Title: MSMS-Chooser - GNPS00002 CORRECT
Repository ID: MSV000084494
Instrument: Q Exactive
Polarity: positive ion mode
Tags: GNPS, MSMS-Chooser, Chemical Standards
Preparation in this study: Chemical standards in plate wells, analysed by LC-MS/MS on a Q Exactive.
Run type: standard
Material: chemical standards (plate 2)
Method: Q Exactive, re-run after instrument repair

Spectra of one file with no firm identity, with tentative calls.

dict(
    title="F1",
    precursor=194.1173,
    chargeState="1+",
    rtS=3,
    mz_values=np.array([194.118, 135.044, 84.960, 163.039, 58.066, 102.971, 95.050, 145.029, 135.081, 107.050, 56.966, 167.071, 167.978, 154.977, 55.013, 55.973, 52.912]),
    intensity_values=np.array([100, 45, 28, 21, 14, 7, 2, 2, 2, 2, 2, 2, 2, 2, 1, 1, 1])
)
[M]+ of C11H16NO2; best candidate, uncertain: (4-carboxyphenyl)methyl-trimethylazanium, C[N+](C)(C)Cc1ccc(C(=O)O)cc1. (p = 0.50).
Peaks:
- 58.066 C3H8N+
- 95.050 C6H7O+
- 107.050 C7H7O+
- 135.044 C8H7O2+
- 135.081 C9H11O+
- 194.118 C11H16NO2+ (precursor)
Candidates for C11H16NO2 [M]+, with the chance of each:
- 0.50 (4-carboxyphenyl)methyl-trimethylazanium, C[N+](C)(C)Cc1ccc(C(=O)O)cc1
- 0.05 (3-carboxyphenyl)methyl-trimethylazanium, C[N+](C)(C)Cc1cccc(C(=O)O)c1
- 0.45 not listed

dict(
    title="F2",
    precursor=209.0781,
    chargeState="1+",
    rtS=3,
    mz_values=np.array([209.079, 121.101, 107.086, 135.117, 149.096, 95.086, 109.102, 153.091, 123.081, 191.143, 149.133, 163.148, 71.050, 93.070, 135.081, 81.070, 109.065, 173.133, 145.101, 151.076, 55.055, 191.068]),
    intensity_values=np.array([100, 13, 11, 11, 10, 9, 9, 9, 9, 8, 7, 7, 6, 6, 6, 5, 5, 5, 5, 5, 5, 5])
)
Ion formula probably C9H14NaO4+. This spectrum alone may not be enough to confirm it. (p = 0.80).
Peaks:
- 55.055 C4H7+
- 71.050 C4H7O+
- 81.070 C6H9+
- 93.070 C7H9+
- 95.086 C7H11+
- 107.086 C8H11+
- 109.065 C7H9O+
- 123.081 C8H11O+
- 135.081 C9H11O+
- 151.076 C9H11O2+
- 191.068 C9H12NaO3+
- 209.079 C9H14NaO4+ (precursor)

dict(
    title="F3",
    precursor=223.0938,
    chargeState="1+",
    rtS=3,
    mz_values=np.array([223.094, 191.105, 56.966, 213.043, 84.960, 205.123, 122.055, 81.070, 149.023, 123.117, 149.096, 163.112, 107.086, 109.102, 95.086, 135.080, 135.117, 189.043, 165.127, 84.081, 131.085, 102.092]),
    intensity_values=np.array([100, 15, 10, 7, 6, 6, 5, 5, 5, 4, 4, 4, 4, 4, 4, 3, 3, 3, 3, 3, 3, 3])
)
Fragments with one fitting formula: 123.117 C9H15+, 109.102 C8H13+, 107.086 C8H11+, 95.086 C7H11+, 81.070 C6H9+. Formula: undetermined. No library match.

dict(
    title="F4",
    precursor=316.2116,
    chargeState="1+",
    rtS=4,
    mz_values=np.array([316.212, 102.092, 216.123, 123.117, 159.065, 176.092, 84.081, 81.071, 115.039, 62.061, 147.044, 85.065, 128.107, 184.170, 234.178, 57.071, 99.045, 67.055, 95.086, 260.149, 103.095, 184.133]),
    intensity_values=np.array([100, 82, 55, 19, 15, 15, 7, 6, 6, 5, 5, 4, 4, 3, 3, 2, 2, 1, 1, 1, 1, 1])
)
[M+H]+ of C16H29NO5; best candidate, uncertain: COC(=O)CCC(=O)OCCN1C(C)(C)CC(O)CC1(C)C. Likely class: Fatty Acyls. (p = 0.61).
Peaks:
- 62.061 C2H8NO+
- 81.071 C6H9+
- 84.081 C5H10N+
- 85.065 C5H9O+
- 102.092 C5H12NO+
- 115.039 C5H7O3+
- 123.117 C9H15+
- 128.107 C7H14NO+
- 147.044 C9H7O2+
- 159.065 C7H11O4+
- 176.092 C7H14NO4+
- 216.123 C10H18NO4+
- 316.212 C16H30NO5+ (precursor)
Candidates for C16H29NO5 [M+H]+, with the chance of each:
- 0.61 COC(=O)CCC(=O)OCCN1C(C)(C)CC(O)CC1(C)C
- 0.07 C=C(CC(=O)OC)OOCCN1C(C)(C)CC(O)CC1(C)C
- 0.05 COC(=O)CCC(=O)OCCN1C(C)(C)CCC(O)C1(C)C
- 0.27 not listed

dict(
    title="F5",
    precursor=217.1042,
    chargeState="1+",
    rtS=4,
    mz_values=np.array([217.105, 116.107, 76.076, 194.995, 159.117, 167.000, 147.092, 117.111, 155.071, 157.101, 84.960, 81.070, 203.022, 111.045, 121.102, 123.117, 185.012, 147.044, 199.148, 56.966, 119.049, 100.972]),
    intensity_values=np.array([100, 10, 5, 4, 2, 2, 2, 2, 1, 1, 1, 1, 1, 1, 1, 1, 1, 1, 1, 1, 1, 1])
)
Fragments with one fitting formula: 159.117 C12H15+, 157.101 C12H13+, 147.092 C9H11N2+, 81.070 C6H9+. Formula: undetermined. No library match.

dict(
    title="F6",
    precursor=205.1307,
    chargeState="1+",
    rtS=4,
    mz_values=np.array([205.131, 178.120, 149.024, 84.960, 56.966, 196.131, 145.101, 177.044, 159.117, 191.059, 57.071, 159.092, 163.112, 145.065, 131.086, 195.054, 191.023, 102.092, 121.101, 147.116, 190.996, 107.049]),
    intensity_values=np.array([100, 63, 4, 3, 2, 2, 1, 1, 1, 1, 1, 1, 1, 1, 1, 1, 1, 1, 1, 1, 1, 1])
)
Ion formula probably C10H18N2NaO+. This spectrum alone may not be enough to confirm it. (p = 0.77).
Peaks:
- 178.120 C9H17NNaO+
- 205.131 C10H18N2NaO+ (precursor)

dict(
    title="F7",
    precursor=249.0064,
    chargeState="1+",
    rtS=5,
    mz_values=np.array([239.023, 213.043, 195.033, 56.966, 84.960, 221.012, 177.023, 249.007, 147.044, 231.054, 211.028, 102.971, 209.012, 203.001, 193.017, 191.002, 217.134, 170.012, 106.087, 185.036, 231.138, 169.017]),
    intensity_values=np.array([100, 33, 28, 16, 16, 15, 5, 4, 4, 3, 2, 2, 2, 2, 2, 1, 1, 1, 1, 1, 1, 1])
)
Reads as calcium adduct ion (CaC10H9O5+). (p = 0.82)

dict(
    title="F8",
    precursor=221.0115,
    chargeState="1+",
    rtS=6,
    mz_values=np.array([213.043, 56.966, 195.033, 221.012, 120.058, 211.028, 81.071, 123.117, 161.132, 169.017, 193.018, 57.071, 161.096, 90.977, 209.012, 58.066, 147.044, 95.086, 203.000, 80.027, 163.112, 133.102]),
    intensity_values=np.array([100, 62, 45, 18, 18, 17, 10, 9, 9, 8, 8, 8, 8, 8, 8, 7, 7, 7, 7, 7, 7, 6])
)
Fragments with one fitting formula: 81.071 C6H9+. Formula: undetermined. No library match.

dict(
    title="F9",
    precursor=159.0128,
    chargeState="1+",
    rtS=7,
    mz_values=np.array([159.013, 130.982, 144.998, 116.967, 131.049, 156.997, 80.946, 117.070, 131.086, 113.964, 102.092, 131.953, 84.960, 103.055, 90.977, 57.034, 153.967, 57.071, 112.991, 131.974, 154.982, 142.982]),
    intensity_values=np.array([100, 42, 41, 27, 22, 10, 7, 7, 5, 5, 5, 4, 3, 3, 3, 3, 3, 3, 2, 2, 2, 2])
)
Reads as inorganic or metal-containing ion. (p = 0.80)

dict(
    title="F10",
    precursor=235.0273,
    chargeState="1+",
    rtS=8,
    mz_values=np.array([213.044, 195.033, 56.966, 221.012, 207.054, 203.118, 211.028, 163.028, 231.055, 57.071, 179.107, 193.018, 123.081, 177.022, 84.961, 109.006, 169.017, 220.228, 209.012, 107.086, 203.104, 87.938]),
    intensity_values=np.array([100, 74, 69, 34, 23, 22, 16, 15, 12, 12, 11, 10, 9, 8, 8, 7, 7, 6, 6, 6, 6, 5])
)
Mass differences fit C2H2O to 193.018. Formula: undetermined. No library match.

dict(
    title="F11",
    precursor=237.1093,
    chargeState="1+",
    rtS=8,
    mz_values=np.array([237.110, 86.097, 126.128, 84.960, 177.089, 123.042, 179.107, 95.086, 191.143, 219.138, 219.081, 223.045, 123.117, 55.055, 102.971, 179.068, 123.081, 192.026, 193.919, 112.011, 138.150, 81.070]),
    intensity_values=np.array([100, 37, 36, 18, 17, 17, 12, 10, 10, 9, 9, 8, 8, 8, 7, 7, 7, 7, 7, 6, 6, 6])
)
Mass differences fit C2H4O2 to 177.089. Fragments with one fitting formula: 123.081 C8H11O+, 95.086 C7H11+, 81.070 C6H9+. Formula: undetermined. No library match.

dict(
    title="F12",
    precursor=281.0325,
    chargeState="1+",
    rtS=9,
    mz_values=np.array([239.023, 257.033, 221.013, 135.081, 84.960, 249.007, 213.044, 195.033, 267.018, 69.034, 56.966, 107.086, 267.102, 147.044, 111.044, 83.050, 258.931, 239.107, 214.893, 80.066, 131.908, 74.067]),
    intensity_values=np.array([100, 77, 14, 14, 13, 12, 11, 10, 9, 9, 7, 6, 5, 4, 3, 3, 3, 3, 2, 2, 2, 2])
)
Mass differences fit CH4O to 249.007, C2H2O to 239.023, C2H4O2 to 221.013. Candidate ion formulas, none certain: C9H13O8S+ (67% of fragment height). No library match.

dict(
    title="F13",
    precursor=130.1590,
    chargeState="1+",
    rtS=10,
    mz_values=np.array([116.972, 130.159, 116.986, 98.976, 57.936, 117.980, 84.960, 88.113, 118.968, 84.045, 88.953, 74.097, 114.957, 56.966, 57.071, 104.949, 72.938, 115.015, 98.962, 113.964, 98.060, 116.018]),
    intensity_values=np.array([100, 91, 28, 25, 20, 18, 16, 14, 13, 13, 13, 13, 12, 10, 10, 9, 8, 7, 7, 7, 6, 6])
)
Ion formula probably C8H20N+. Much of the strong signal is not assigned to this ion.

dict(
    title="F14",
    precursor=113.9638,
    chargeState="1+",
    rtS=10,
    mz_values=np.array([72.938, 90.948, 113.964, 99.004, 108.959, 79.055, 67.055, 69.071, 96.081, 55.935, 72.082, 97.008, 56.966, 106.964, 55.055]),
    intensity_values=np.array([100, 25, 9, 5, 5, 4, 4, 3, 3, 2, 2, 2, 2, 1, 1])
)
Reads as iron adduct ion (FeC2H4NO+). (p = 0.97)

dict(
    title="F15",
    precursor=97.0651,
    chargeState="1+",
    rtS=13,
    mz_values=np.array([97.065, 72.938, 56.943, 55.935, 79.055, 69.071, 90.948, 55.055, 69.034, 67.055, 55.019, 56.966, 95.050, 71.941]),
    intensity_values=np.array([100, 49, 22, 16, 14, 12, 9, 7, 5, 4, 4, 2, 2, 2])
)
Mass differences fit H2O to 79.055, CO to 69.071, C2H4 to 69.034, C2H2O to 55.055. Fragments with one fitting formula: 79.055 C6H7+. Formula: undetermined. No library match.

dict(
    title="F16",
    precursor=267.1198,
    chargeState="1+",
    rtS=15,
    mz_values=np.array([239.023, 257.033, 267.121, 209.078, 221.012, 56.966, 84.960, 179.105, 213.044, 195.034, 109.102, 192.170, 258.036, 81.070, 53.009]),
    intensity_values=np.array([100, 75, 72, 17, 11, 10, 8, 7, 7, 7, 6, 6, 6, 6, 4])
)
Fragments with one fitting formula: 109.102 C8H13+, 81.070 C6H9+. Formula: undetermined. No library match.

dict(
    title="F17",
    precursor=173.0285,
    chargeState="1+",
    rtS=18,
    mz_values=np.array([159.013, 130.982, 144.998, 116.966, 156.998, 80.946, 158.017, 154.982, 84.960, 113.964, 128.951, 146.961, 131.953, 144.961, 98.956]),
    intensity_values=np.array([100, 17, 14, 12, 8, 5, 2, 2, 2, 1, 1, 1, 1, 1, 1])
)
Reads as magnesium adduct ion (MgC4H6N4ONa+). (p = 0.83)
